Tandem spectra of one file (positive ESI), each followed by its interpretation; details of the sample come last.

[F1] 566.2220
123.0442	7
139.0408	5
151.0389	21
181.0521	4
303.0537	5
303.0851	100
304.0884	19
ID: Ion formula probably C27H36NO12+. Confidence 0.68. tR 1.8 min.
Fragment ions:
- 303.0851 C16H15O6+
- 303.0537 C8H15O12+
- 151.0389 C8H7O3+
- 123.0442 C7H7O2+

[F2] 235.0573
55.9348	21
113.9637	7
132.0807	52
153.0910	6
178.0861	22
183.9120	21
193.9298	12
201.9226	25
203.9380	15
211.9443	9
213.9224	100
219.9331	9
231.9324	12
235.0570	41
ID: Reads as inorganic or metal-containing ion. This scan alone may not settle the call. Confidence 0.78. tR 0.8 min.

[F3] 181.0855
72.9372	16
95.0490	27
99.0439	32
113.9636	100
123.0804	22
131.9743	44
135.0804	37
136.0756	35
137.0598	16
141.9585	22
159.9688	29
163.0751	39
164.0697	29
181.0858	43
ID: Ion formula C10H13O3+; adduct and structure open. Much of the strong signal is not assigned to this ion. tR 1.7 min.

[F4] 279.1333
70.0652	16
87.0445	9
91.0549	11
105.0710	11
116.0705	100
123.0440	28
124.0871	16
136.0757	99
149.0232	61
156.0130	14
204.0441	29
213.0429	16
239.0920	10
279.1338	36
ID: Likely tyrosyl-proline, NC(Cc1ccc(O)cc1)C(=O)N1CCCC1C(=O)O or a close isomer (C14H18N2O4, [M+H]+). Confidence 0.75. tR 0.6 min.
Structure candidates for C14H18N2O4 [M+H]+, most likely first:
- tyrosyl-proline, NC(Cc1ccc(O)cc1)C(=O)N1CCCC1C(=O)O, p=0.43
- something else, p=0.57
Fragment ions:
- 279.1338 C14H19N2O4+ precursor
- 149.0232 C8H5O3+
- 136.0757 C8H10NO+
- 123.0440 C7H7O2+
- 116.0705 C5H10NO2+
- 105.0710 C8H9+
- 91.0549 C7H7+
- 87.0445 C4H7O2+
- 70.0652 C4H8N+

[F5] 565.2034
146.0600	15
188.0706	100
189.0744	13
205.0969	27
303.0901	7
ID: Formula candidates: C26H33N2O12+ 0.10. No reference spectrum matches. tR 0.7 min.

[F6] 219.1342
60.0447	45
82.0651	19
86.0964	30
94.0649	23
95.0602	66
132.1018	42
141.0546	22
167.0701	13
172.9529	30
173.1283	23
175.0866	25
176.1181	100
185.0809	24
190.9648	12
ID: Ion C9H19N2O4+, likely [M+H]+ of C9H18N2O4; structure open. Likely class: Carboxylic acids and derivatives. Confidence 0.91. tR 0.5 min.
Fragment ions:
- 173.1283 C8H17N2O2+
- 141.0546 C7H9O3+
- 132.1018 C6H14NO2+
- 95.0602 C5H7N2+
- 94.0649 C6H8N+
- 86.0964 C5H12N+
- 82.0651 C5H8N+
- 60.0447 C2H6NO+

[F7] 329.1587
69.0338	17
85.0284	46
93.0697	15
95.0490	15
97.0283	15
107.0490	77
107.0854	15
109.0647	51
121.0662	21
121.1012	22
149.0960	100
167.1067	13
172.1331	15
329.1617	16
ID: Ion C16H25O7+, likely [M+H]+ of C16H24O7; structure open. Confidence 0.77. tR 1.8 min.
Fragment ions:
- 329.1617 C16H25O7+ precursor
- 167.1067 C10H15O2+
- 149.0960 C10H13O+
- 121.1012 C9H13+
- 109.0647 C7H9O+
- 107.0854 C8H11+
- 107.0490 C7H7O+
- 97.0283 C5H5O2+
- 95.0490 C6H7O+
- 93.0697 C7H9+
- 85.0284 C4H5O2+
- 69.0338 C4H5O+

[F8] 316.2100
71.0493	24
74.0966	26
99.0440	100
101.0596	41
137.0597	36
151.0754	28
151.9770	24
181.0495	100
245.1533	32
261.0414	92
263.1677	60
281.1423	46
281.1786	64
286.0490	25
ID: Fragments with one fitting formula: 74.0966 C4H12N+. No formula scored well. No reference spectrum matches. tR 2.5 min.

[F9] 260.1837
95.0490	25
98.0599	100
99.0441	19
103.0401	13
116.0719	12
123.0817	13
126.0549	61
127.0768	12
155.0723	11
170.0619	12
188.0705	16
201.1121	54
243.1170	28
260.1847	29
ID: Formula candidates: C13H26NO4+ 0.11. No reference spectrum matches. tR 1.5 min.

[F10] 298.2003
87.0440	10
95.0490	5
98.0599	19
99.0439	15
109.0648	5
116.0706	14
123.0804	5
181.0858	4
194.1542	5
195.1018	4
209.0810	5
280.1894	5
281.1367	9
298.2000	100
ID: Ion formula probably C16H28NO4+. Confidence 0.68. tR 2.2 min.
Fragment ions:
- 298.2000 C16H28NO4+ precursor
- 280.1894 C16H26NO3+
- 195.1018 C11H15O3+
- 194.1542 C12H20NO+
- 181.0858 C10H13O3+
- 116.0706 C5H10NO2+
- 109.0648 C7H9O+
- 99.0439 C5H7O2+
- 98.0599 C5H8NO+
- 95.0490 C6H7O+
- 87.0440 C4H7O2+

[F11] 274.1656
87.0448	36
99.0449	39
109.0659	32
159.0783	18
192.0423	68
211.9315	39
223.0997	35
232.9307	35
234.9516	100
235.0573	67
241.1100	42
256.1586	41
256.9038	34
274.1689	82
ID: Fragments with one fitting formula: 99.0449 C5H7O2+, 87.0448 C4H7O2+. No formula scored well. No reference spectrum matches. tR 0.7 min.

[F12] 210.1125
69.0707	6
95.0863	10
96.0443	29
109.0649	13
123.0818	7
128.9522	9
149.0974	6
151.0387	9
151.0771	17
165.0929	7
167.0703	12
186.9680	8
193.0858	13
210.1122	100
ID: Ion C11H16NO3+, likely [M+H]+ of C11H15NO3; structure open. Confidence 0.79. tR 1.3 min.
Fragment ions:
- 210.1122 C11H16NO3+ precursor
- 193.0858 C11H13O3+
- 167.0703 C9H11O3+
- 151.0387 C8H7O3+
- 109.0649 C7H9O+
- 96.0443 C5H6NO+
- 95.0863 C7H11+
- 69.0707 C5H9+

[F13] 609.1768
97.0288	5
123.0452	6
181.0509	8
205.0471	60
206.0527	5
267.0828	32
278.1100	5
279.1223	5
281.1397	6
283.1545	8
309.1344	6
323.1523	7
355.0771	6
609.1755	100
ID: Ion formula probably C26H34NaO15+. This scan alone may not settle the call. Confidence 0.73. tR 2.0 min.
Fragment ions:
- 609.1755 C26H34NaO15+ precursor
- 355.0771 C17H16NaO7+
- 309.1344 C16H21O6+
- 283.1545 C15H23O5+
- 281.1397 C15H21O5+
- 279.1223 C15H19O5+
- 267.0828 C11H16NaO6+
- 205.0471 C9H10NaO4+
- 97.0288 C5H5O2+

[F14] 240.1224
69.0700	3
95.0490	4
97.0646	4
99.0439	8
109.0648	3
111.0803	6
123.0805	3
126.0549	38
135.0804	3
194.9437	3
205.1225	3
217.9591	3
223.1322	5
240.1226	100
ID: Ion C12H18NO4+, likely [M+H]+ of C12H17NO4; structure open. Confidence 0.81. tR 1.9 min.
Fragment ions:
- 240.1226 C12H18NO4+ precursor
- 135.0804 C9H11O+
- 126.0549 C6H8NO2+
- 111.0803 C7H11O+
- 109.0648 C7H9O+
- 99.0439 C5H7O2+
- 97.0646 C6H9O+
- 95.0490 C6H7O+
- 69.0700 C5H9+

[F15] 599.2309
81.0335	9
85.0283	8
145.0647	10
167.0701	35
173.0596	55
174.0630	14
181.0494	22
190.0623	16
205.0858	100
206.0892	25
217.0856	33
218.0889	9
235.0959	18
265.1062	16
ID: Ion C28H39O14+, likely [M+H]+ of C28H38O14; structure open. Another ion of the same compound would help confirm this. Confidence 0.87. tR 2.6 min.
Fragment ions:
- 265.1062 C14H17O5+
- 235.0959 C13H15O4+
- 217.0856 C13H13O3+
- 205.0858 C12H13O3+
- 190.0623 C11H10O3+•
- 181.0494 C9H9O4+
- 173.0596 C11H9O2+
- 167.0701 C9H11O3+
- 145.0647 C10H9O+
- 85.0283 C4H5O2+
- 81.0335 C5H5O+

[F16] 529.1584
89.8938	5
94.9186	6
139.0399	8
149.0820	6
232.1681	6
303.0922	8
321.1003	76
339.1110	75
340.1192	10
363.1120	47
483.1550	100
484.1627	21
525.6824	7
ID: Mass differences fit CH2O2 to 483.1550. Formula candidates: C29H25N2O8+ 0.23. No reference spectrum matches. tR 1.4 min.

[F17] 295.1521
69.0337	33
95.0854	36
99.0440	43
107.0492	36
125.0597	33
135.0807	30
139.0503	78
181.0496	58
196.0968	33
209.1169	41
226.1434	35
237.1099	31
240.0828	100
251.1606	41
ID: Fragments with one fitting formula: 95.0854 C7H11+. No formula scored well. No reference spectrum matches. tR 2.6 min.

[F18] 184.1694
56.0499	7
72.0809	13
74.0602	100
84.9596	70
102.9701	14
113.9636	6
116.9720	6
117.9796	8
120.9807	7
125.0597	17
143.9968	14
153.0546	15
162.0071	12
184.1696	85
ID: Ion C11H22NO+, likely [M+H]+ of C11H21NO; structure open. tR 1.9 min.

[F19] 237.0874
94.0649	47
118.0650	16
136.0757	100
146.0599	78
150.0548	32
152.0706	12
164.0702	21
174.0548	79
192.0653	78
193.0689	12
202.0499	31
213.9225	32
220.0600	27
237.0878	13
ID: Likely calcium adduct ion: CaC7H19NO5+. Confidence 0.56. tR 0.4 min.

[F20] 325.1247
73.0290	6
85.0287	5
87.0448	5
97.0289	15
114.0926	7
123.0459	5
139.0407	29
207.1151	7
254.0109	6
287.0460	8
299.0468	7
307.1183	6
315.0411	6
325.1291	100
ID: Fragments with one fitting formula: 97.0289 C5H5O2+, 87.0448 C4H7O2+, 85.0287 C4H5O2+, 73.0290 C3H5O2+. No formula scored well. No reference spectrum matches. tR 1.0 min.

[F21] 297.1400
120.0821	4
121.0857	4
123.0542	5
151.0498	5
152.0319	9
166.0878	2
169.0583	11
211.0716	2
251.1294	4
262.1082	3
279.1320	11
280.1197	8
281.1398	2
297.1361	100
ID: Fragments with one fitting formula: 121.0857 C5H13O3+. No formula scored well. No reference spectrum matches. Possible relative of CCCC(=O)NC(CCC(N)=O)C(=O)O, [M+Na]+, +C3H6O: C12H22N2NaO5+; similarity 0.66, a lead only. tR 1.2 min.

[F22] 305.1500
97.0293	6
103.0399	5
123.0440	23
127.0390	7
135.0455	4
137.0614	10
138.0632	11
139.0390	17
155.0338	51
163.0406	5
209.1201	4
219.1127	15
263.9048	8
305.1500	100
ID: Fragments with one fitting formula: 97.0293 C5H5O2+. Formula candidates: C16H21N2O4+ 0.44. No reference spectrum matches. tR 1.5 min.

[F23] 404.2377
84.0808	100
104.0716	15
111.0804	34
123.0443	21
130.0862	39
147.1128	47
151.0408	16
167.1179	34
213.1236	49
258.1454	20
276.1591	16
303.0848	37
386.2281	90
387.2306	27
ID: Ion formula probably C18H34N3O7+. Confidence 0.51. tR 1.2 min.
Fragment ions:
- 386.2281 C18H32N3O6+
- 276.1591 C16H22NO3+
- 258.1454 C11H20N3O4+
- 213.1236 C10H17N2O3+
- 167.1179 C9H15N2O+
- 147.1128 C6H15N2O2+
- 130.0862 C6H12NO2+
- 123.0443 C7H7O2+
- 111.0804 C7H11O+
- 104.0716 C4H10NO2+
- 84.0808 C5H10N+

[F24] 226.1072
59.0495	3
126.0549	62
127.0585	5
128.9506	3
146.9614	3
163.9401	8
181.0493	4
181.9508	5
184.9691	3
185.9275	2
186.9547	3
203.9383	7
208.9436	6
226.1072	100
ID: Ion C11H16NO4+, likely [M+H]+ of C11H15NO4; structure open. Confidence 0.79. tR 1.1 min.
Structure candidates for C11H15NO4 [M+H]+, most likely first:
- Cc1c(O)c(=O)ccn1C1CCC(CO)O1, p=0.14
- Cc1cn(C2CCC(CO)O2)c(=O)cc1O, p=0.07
- something else, p=0.79
Fragment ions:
- 226.1072 C11H16NO4+ precursor
- 181.0493 C9H9O4+
- 126.0549 C6H8NO2+
- 59.0495 C3H7O+

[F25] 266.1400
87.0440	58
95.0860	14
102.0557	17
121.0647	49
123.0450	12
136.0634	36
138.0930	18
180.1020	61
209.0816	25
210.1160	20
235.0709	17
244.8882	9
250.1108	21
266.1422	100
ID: Fragments with one fitting formula: 123.0450 C7H7O2+, 102.0557 C4H8NO2+, 95.0860 C7H11+, 87.0440 C4H7O2+. Formula candidates: C14H20NO4+ 0.18. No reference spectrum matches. tR 0.6 min.

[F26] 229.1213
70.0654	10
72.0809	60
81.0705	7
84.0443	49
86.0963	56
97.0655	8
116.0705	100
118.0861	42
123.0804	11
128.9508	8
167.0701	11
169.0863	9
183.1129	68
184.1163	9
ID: Fragments with one fitting formula: 97.0655 C6H9O+, 86.0963 C5H12N+, 81.0705 C6H9+, 72.0809 C4H10N+, 70.0654 C4H8N+. Often a marker: 86.0963 (leucine or isoleucine immonium); isomers are possible. No formula scored well. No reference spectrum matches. tR 0.8 min.

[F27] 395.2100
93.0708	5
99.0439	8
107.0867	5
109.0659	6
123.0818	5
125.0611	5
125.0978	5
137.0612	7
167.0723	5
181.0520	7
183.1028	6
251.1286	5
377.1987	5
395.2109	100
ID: Mass differences fit H2O to 377.1987. Fragments with one fitting formula: 109.0659 C7H9O+, 93.0708 C7H9+. No formula scored well. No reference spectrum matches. tR 2.5 min.

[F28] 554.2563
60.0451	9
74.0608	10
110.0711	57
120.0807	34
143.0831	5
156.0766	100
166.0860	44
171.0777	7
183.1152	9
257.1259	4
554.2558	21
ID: Fragments with one fitting formula: 120.0807 C8H10N+, 74.0608 C3H8NO+, 60.0451 C2H6NO+. Often a marker: 120.0807 (phenylalanine immonium); isomers are possible. No formula scored well. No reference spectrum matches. tR 0.5 min.

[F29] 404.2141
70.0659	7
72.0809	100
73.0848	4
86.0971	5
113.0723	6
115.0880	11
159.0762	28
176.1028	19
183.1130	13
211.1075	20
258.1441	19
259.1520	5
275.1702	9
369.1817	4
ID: [M+H]+ of C16H29N5O7; a weak lead is CC(C)C(NC(=O)C(N)CCC(=O)O)C(=O)NC(CCCNC(N)=O)C(=O)O or something close to it. Confidence 0.53. tR 0.5 min.
Structure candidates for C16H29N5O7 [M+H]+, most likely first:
- CC(C)C(NC(=O)C(N)CCC(=O)O)C(=O)NC(CCCNC(N)=O)C(=O)O, p=0.53
- something else, p=0.47
Fragment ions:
- 275.1702 C11H23N4O4+
- 258.1441 C11H20N3O4+
- 211.1075 C10H15N2O3+
- 183.1130 C9H15N2O2+
- 176.1028 C6H14N3O3+
- 159.0762 C6H11N2O3+
- 86.0971 C5H12N+
- 72.0809 C4H10N+
- 70.0659 C4H8N+

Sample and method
Source: Homo sapiens
MS platform: Q Exactive
Preparation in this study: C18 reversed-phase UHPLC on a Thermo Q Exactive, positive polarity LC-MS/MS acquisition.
Method: C18 RP-UHPLC, positive mode, Q Exactive
Material: feces
Project: ONR HumanStudy
